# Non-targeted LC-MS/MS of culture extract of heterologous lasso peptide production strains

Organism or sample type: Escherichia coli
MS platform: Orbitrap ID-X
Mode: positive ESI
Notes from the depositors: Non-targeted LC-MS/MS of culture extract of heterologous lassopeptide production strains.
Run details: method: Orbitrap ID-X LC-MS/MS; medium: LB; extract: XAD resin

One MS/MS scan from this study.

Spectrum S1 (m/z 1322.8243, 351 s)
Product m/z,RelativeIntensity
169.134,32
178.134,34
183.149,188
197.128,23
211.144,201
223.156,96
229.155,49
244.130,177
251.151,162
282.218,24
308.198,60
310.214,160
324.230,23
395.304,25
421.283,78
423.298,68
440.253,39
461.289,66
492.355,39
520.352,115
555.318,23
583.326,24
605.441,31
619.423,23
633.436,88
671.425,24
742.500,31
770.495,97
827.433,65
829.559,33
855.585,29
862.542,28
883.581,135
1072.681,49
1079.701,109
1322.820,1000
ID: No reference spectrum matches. No formula scored well. Low-mass fragments fit 169.134 C9H17N2O+.
